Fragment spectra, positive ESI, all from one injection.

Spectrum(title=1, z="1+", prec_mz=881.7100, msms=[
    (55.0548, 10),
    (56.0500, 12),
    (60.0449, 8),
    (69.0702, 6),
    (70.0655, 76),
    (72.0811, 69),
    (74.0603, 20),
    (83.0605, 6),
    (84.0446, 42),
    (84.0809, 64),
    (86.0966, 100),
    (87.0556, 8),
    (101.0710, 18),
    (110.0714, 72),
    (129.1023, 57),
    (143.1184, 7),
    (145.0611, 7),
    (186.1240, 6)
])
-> Low-mass fragments fit 145.0611 C5H9N2O3+, 143.1184 C7H15N2O+, 129.1023 C6H13N2O+, 110.0714 C5H8N3+, 101.0710 C4H9N2O+, 87.0556 C3H7N2O+, 86.0966 C5H12N+, 84.0809 C5H10N+, 84.0446 C4H6NO+, 83.0605 C4H7N2+, 74.0603 C3H8NO+, 72.0811 C4H10N+, 70.0655 C4H8N+, 69.0702 C5H9+, 60.0449 C2H6NO+, 56.0500 C3H6N+, 55.0548 C4H7+. Commonly read as 110.0714 (histidine immonium), 86.0966 (leucine or isoleucine immonium), 84.0809 (lysine or pipecolate immonium), though other structures fit. Retention time: 214 s.

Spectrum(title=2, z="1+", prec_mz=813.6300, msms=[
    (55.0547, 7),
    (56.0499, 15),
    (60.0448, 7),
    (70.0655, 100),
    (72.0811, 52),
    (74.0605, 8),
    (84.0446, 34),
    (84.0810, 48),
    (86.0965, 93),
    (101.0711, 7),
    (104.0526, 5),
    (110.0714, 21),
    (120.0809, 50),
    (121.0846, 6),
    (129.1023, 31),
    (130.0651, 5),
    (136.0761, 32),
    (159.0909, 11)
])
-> Low-mass fragments fit 136.0761 C8H10NO+, 130.0651 C9H8N+, 129.1023 C6H13N2O+, 120.0809 C8H10N+, 110.0714 C5H8N3+, 101.0711 C4H9N2O+, 86.0965 C5H12N+, 84.0810 C5H10N+, 84.0446 C4H6NO+, 74.0605 C3H8NO+, 72.0811 C4H10N+, 70.0655 C4H8N+, 60.0448 C2H6NO+, 56.0499 C3H6N+, 55.0547 C4H7+. Commonly read as 136.0761 (tyrosine immonium), 120.0809 (phenylalanine immonium), 110.0714 (histidine immonium), though other structures fit. Retention time: 329 s.

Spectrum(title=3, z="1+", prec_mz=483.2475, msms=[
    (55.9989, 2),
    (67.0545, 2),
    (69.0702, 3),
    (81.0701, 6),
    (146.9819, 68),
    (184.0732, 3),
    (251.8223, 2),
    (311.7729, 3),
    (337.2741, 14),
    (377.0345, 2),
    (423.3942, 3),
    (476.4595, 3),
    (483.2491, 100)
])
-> Best ion formula, uncertain: C23H41NaO7P+. Another ion of the same compound would help confirm this. Estimated probability 0.88. Retention time: 362 s.
Peaks:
- 483.2491 C23H41NaO7P+ precursor
- 337.2741 C21H37O3+
- 146.9819 C2H5NaO4P+
- 81.0701 C6H9+
- 69.0702 C5H9+

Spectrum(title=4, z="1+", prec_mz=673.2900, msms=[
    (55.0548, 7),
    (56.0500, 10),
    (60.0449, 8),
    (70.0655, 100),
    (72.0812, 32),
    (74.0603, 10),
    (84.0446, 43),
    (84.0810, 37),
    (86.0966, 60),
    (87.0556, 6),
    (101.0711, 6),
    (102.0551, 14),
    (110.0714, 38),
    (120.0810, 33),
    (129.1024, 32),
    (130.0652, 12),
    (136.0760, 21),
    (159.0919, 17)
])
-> Low-mass fragments fit 159.0919 C10H11N2+, 136.0760 C8H10NO+, 130.0652 C9H8N+, 129.1024 C6H13N2O+, 120.0810 C8H10N+, 110.0714 C5H8N3+, 102.0551 C4H8NO2+, 101.0711 C4H9N2O+, 87.0556 C3H7N2O+, 86.0966 C5H12N+, 84.0810 C5H10N+, 84.0446 C4H6NO+, 74.0603 C3H8NO+, 72.0812 C4H10N+, 70.0655 C4H8N+, 60.0449 C2H6NO+, 56.0500 C3H6N+, 55.0548 C4H7+. Commonly read as 159.0919 (tryptophan immonium), 136.0760 (tyrosine immonium), 120.0810 (phenylalanine immonium), though other structures fit. Retention time: 270 s.

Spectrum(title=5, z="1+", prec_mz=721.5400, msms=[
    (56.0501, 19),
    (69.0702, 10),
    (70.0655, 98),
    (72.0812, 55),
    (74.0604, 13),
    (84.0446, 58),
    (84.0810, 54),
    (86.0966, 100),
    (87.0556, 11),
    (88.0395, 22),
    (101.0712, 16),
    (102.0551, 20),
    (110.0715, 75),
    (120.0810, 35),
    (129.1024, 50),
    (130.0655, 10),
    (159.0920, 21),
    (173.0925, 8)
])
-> Low-mass fragments fit 173.0925 C7H13N2O3+, 159.0920 C10H11N2+, 130.0655 C9H8N+, 129.1024 C6H13N2O+, 120.0810 C8H10N+, 110.0715 C5H8N3+, 102.0551 C4H8NO2+, 101.0712 C4H9N2O+, 88.0395 C3H6NO2+, 87.0556 C3H7N2O+, 86.0966 C5H12N+, 84.0810 C5H10N+, 84.0446 C4H6NO+, 74.0604 C3H8NO+, 72.0812 C4H10N+, 70.0655 C4H8N+, 69.0702 C5H9+, 56.0501 C3H6N+. Commonly read as 159.0920 (tryptophan immonium), 120.0810 (phenylalanine immonium), 110.0715 (histidine immonium), though other structures fit. Retention time: 240 s.

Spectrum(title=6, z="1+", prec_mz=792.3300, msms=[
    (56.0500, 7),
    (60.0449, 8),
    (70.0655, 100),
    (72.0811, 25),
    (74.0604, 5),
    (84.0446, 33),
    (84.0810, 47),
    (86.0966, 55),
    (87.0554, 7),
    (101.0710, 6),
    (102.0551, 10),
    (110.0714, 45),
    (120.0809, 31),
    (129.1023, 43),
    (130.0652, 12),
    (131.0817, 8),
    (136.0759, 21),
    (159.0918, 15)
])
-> Low-mass fragments fit 159.0918 C10H11N2+, 136.0759 C8H10NO+, 131.0817 C5H11N2O2+, 130.0652 C9H8N+, 129.1023 C6H13N2O+, 120.0809 C8H10N+, 110.0714 C5H8N3+, 102.0551 C4H8NO2+, 101.0710 C4H9N2O+, 87.0554 C3H7N2O+, 86.0966 C5H12N+, 84.0810 C5H10N+, 84.0446 C4H6NO+, 74.0604 C3H8NO+, 72.0811 C4H10N+, 70.0655 C4H8N+, 60.0449 C2H6NO+, 56.0500 C3H6N+. Commonly read as 136.0759 (tyrosine immonium), 120.0809 (phenylalanine immonium), 110.0714 (histidine immonium), though other structures fit. Retention time: 270 s.

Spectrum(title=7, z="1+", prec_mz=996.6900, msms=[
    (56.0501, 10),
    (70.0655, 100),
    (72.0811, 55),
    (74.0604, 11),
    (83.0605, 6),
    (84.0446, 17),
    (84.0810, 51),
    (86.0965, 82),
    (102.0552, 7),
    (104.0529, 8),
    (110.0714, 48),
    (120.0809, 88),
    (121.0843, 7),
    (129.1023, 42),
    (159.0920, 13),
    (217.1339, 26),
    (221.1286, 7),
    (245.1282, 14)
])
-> Low-mass fragments fit 159.0920 C10H11N2+, 129.1023 C6H13N2O+, 120.0809 C8H10N+, 110.0714 C5H8N3+, 102.0552 C4H8NO2+, 86.0965 C5H12N+, 84.0810 C5H10N+, 84.0446 C4H6NO+, 83.0605 C4H7N2+, 74.0604 C3H8NO+, 72.0811 C4H10N+, 70.0655 C4H8N+, 56.0501 C3H6N+. Commonly read as 120.0809 (phenylalanine immonium), 110.0714 (histidine immonium), 86.0965 (leucine or isoleucine immonium), though other structures fit. Retention time: 274 s.

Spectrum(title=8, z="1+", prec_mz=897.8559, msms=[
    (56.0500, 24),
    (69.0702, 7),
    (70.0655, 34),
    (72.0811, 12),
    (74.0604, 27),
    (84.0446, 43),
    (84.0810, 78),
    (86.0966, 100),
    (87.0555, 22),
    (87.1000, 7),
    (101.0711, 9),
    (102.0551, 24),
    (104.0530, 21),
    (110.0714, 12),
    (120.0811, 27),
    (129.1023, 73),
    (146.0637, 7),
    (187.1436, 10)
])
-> Low-mass fragments fit 129.1023 C6H13N2O+, 120.0811 C8H10N+, 110.0714 C5H8N3+, 102.0551 C4H8NO2+, 101.0711 C4H9N2O+, 87.0555 C3H7N2O+, 86.0966 C5H12N+, 84.0810 C5H10N+, 84.0446 C4H6NO+, 74.0604 C3H8NO+, 72.0811 C4H10N+, 70.0655 C4H8N+, 69.0702 C5H9+, 56.0500 C3H6N+. Commonly read as 120.0811 (phenylalanine immonium), 86.0966 (leucine or isoleucine immonium), 84.0810 (lysine or pipecolate immonium), though other structures fit. Retention time: 242 s.

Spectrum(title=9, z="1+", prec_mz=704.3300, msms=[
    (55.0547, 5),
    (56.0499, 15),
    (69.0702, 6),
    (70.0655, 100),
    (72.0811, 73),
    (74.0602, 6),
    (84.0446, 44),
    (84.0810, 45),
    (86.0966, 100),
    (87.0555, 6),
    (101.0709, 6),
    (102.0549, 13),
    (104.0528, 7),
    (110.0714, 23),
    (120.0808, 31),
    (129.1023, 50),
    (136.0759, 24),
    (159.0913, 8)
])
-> Low-mass fragments fit 159.0913 C10H11N2+, 136.0759 C8H10NO+, 129.1023 C6H13N2O+, 120.0808 C8H10N+, 110.0714 C5H8N3+, 102.0549 C4H8NO2+, 101.0709 C4H9N2O+, 87.0555 C3H7N2O+, 86.0966 C5H12N+, 84.0810 C5H10N+, 84.0446 C4H6NO+, 74.0602 C3H8NO+, 72.0811 C4H10N+, 70.0655 C4H8N+, 69.0702 C5H9+, 56.0499 C3H6N+. Commonly read as 136.0759 (tyrosine immonium), 120.0808 (phenylalanine immonium), 110.0714 (histidine immonium), though other structures fit. Retention time: 284 s.

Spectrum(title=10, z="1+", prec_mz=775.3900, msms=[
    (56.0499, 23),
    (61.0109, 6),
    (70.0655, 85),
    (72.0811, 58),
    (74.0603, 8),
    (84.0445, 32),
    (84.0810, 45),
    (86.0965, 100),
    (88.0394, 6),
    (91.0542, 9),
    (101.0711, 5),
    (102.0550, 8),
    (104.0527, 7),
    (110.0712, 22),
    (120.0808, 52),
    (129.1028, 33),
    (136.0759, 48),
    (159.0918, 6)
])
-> Low-mass fragments fit 159.0918 C10H11N2+, 136.0759 C8H10NO+, 129.1028 C6H13N2O+, 120.0808 C8H10N+, 110.0712 C5H8N3+, 102.0550 C4H8NO2+, 101.0711 C4H9N2O+, 91.0542 C7H7+, 88.0394 C3H6NO2+, 86.0965 C5H12N+, 84.0810 C5H10N+, 84.0445 C4H6NO+, 74.0603 C3H8NO+, 72.0811 C4H10N+, 70.0655 C4H8N+, 56.0499 C3H6N+. Commonly read as 136.0759 (tyrosine immonium), 120.0808 (phenylalanine immonium), 110.0712 (histidine immonium), though other structures fit. Retention time: 304 s.

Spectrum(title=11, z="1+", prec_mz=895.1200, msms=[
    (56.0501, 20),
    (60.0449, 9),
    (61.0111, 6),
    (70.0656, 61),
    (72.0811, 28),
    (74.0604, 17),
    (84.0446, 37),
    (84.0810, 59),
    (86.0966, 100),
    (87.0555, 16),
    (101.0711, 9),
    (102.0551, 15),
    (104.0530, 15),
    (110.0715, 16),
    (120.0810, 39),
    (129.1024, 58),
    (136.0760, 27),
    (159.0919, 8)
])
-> Low-mass fragments fit 159.0919 C10H11N2+, 136.0760 C8H10NO+, 129.1024 C6H13N2O+, 120.0810 C8H10N+, 110.0715 C5H8N3+, 102.0551 C4H8NO2+, 101.0711 C4H9N2O+, 87.0555 C3H7N2O+, 86.0966 C5H12N+, 84.0810 C5H10N+, 84.0446 C4H6NO+, 74.0604 C3H8NO+, 72.0811 C4H10N+, 70.0656 C4H8N+, 60.0449 C2H6NO+, 56.0501 C3H6N+. Commonly read as 136.0760 (tyrosine immonium), 120.0810 (phenylalanine immonium), 110.0715 (histidine immonium), though other structures fit. Retention time: 266 s.

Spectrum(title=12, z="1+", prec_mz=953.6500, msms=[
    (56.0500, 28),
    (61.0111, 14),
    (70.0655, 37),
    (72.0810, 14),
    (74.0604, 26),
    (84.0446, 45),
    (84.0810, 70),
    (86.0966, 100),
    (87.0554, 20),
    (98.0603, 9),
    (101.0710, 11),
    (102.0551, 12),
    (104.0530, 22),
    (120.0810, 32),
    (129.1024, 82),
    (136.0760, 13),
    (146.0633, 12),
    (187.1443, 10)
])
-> Low-mass fragments fit 136.0760 C8H10NO+, 129.1024 C6H13N2O+, 120.0810 C8H10N+, 102.0551 C4H8NO2+, 101.0710 C4H9N2O+, 98.0603 C5H8NO+, 87.0554 C3H7N2O+, 86.0966 C5H12N+, 84.0810 C5H10N+, 84.0446 C4H6NO+, 74.0604 C3H8NO+, 72.0810 C4H10N+, 70.0655 C4H8N+, 56.0500 C3H6N+. Commonly read as 120.0810 (phenylalanine immonium), 86.0966 (leucine or isoleucine immonium), 84.0810 (lysine or pipecolate immonium), though other structures fit. Retention time: 720 s.

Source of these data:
Species: Mus musculus
MS platform: Q Exactive
Method: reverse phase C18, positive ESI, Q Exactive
Material: liver
Extract: methanol-water (1:1)
Dataset: ABX 3D Mouse Plates 1-16
